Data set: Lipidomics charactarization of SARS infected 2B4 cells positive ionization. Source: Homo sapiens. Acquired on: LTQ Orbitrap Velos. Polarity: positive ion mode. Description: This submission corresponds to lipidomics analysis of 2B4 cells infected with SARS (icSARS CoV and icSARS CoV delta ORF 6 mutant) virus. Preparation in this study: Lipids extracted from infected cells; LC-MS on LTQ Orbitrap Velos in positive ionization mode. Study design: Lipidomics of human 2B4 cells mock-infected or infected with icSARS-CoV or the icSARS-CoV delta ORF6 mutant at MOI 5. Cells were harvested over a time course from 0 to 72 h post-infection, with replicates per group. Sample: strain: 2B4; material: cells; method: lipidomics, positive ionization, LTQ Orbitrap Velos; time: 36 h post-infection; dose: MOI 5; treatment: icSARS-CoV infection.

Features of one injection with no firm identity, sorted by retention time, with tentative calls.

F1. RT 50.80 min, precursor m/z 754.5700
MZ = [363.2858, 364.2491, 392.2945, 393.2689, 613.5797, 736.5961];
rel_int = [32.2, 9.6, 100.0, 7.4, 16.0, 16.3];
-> The ion is C43H81NO7P+. Likely class: Glycerophospholipids. This scan alone may not settle the call.
Fragment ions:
  392.2945 = C27H38NO+

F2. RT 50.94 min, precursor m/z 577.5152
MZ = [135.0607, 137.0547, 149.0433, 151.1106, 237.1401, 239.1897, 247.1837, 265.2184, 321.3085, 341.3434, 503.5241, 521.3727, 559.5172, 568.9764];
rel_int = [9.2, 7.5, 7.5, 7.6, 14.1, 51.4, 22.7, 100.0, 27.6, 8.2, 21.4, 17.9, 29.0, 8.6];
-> Ion formula probably C37H69O4+. This scan alone may not settle the call.

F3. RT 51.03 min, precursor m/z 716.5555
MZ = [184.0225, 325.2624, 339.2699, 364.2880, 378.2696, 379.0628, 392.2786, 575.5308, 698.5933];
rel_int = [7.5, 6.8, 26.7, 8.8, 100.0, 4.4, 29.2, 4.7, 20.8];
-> The ion is C40H79NO7P+. This scan alone may not settle the call.

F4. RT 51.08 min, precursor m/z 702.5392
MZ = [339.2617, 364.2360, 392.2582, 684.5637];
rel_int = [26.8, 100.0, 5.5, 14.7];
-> Ion formula probably C39H77NO7P+. This scan alone may not settle the call.

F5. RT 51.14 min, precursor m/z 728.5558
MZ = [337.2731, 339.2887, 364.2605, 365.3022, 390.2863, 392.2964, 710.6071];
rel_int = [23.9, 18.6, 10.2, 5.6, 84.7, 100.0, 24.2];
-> The ion is C41H79NO7P+. Likely class: Glycerophospholipids.
Fragment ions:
  365.3022 = C23H41O3+
  339.2887 = C21H39O3+
  337.2731 = C21H37O3+

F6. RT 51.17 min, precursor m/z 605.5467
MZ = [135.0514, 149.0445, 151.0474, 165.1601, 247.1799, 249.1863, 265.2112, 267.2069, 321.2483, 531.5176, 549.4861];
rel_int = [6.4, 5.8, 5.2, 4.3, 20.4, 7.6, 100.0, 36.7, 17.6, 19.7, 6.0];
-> The ion is C39H73O4+. This scan alone may not settle the call.

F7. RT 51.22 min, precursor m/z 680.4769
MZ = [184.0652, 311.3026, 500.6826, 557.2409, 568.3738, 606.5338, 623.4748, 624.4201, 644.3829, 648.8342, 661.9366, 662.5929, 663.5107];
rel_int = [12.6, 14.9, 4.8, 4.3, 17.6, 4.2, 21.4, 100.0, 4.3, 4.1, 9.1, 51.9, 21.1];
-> Ion formula probably C42H67NO4P+. Another ion of the same compound would help confirm this.

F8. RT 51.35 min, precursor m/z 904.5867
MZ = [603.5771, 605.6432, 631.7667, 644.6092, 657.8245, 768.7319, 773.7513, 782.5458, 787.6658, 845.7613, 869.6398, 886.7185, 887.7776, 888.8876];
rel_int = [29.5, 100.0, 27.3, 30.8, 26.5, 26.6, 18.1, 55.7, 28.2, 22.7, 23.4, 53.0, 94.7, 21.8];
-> Ion formula probably C47H87NO13P+. Much of the strong signal is not assigned to this ion.

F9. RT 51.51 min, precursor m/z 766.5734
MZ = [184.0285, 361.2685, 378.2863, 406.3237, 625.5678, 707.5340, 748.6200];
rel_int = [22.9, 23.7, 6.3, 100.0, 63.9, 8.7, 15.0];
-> Ion formula probably C44H81NO7P+. This scan alone may not settle the call.

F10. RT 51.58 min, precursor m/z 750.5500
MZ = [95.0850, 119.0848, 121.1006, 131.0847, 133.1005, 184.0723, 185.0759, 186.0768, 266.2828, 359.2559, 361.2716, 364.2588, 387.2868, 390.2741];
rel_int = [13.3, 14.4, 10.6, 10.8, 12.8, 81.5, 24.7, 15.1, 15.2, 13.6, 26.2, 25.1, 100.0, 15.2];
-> Fragments with one fitting formula: 133.1005 C10H13+, 131.0847 C10H11+, 121.1006 C9H13+, 119.0848 C9H11+, 95.0850 C7H11+.

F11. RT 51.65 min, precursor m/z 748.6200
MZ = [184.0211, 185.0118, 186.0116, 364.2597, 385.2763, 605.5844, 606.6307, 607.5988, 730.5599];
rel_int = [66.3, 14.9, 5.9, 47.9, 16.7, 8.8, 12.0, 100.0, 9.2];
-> A weak lead: PE O-37:0, C42H86NO7P, [M+H]+. This scan alone may not settle the call.
Fragment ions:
  607.5988 = C40H79O3+
  605.5844 = C40H77O3+
  364.2597 = C18H39NO4P+

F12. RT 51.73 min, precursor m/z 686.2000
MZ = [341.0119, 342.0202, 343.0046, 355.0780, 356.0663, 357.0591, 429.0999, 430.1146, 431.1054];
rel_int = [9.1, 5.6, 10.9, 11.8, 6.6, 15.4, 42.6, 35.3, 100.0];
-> Reads as siloxane background ion. This scan alone may not settle the call.

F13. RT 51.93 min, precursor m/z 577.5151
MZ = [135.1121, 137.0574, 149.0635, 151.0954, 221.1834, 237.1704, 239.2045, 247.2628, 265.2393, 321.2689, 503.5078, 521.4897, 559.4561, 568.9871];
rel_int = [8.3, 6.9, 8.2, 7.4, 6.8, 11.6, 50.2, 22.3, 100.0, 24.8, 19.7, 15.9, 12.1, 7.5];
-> The ion is C37H69O4+. This scan alone may not settle the call.

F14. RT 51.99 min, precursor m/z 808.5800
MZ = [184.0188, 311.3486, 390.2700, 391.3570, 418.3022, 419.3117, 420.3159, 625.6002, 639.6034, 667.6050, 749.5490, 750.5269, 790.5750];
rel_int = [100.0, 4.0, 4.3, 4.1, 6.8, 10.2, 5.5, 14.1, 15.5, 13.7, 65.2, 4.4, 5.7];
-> Ion formula probably C46H83NO8P+. This scan alone may not settle the call.

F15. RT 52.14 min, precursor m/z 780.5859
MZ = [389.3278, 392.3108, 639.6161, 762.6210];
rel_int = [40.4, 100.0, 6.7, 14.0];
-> Ion formula probably C45H83NO7P+. This scan alone may not settle the call.

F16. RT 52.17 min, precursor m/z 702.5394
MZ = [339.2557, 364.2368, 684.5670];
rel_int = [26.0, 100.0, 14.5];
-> The ion is C39H77NO7P+. Likely class: Glycerophospholipids. This scan alone may not settle the call.

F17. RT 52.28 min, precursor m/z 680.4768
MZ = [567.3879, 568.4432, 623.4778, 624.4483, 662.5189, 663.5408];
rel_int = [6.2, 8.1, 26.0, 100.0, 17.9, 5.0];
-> Ion formula probably C42H67NO4P+. Another ion of the same compound would help confirm this.

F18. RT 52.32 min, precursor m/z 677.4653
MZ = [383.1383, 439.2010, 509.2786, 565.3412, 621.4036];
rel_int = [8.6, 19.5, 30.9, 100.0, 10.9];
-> Ion formula probably C43H66O4P+.
Fragment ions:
  621.4036 = C39H58O4P+
  565.3412 = C35H50O4P+
  509.2786 = C31H42O4P+
  439.2010 = C26H32O4P+
  383.1383 = C22H24O4P+

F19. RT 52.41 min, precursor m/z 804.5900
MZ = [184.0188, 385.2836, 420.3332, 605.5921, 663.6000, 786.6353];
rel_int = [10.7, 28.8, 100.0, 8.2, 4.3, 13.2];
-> The ion is C47H83NO7P+. Likely class: Glycerophospholipids. This scan alone may not settle the call.
Fragment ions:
  385.2836 = C22H42O3P+

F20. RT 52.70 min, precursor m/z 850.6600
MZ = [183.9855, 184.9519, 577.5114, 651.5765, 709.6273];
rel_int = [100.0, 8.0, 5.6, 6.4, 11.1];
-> Ion formula probably C50H93NO7P+. This scan alone may not settle the call. Much of the strong signal is not assigned to this ion.

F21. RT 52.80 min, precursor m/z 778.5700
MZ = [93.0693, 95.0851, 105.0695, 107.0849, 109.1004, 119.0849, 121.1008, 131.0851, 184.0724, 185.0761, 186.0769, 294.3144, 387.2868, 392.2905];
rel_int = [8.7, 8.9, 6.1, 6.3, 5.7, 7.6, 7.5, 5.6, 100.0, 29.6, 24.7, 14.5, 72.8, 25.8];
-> The ion is C45H81NO7P+. Likely class: Glycerophospholipids. This scan alone may not settle the call.
Fragment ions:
  392.2905 = C20H43NO4P+
  387.2868 = C25H39O3+
  294.3144 = C20H40N+
  184.0724 = C5H15NO4P+
  131.0851 = C10H11+
  121.1008 = C9H13+
  119.0849 = C9H11+
  109.1004 = C8H13+
  107.0849 = C8H11+
  105.0695 = C8H9+
  95.0851 = C7H11+
  93.0693 = C7H9+

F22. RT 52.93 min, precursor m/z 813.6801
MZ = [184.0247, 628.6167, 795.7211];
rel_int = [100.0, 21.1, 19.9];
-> Ion formula probably C47H94N2O6P+. This scan alone may not settle the call.

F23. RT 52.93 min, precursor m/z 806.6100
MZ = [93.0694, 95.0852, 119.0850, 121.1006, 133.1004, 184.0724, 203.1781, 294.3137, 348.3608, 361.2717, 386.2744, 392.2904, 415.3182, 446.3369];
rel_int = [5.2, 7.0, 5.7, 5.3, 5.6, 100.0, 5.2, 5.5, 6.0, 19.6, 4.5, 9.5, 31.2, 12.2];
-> Fragments with one fitting formula: 133.1004 C10H13+, 121.1006 C9H13+, 119.0850 C9H11+, 95.0852 C7H11+, 93.0694 C7H9+.

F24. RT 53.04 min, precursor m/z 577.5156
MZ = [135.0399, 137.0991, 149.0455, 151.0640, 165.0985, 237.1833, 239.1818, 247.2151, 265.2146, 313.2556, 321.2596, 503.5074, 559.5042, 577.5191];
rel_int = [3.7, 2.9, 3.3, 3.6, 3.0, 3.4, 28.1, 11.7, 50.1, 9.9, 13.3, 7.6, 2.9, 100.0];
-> Ion formula probably C37H69O4+.

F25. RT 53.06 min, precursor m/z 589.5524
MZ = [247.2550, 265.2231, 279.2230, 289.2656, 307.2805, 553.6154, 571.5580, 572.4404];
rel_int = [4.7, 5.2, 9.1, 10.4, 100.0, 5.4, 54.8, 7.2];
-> The ion is C39H73O3+. This scan alone may not settle the call. Much of the strong signal is not assigned to this ion.

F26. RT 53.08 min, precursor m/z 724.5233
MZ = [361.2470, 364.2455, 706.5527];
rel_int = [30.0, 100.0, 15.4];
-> Ion formula probably C41H75NO7P+. Likely class: Glycerophospholipids. This scan alone may not settle the call.
Fragment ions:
  364.2455 = C21H34NO4+
  361.2470 = C19H38O4P+

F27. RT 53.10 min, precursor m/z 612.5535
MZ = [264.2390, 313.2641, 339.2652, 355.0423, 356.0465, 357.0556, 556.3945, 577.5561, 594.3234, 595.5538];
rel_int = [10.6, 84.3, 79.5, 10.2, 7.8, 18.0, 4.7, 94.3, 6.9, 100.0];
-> The ion is C37H74NO5+. This scan alone may not settle the call.

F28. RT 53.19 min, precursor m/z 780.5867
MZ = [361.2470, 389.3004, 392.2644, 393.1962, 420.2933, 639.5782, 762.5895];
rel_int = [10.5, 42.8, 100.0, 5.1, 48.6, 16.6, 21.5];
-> Ion formula probably C45H83NO7P+. This scan alone may not settle the call.

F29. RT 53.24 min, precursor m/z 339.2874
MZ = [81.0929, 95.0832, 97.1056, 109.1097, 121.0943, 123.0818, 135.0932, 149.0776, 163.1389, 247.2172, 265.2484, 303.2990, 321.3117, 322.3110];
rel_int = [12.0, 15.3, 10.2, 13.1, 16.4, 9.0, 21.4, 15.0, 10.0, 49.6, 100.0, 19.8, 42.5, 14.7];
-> The ion is C21H39O3+. This scan alone may not settle the call. Much of the strong signal is not assigned to this ion.
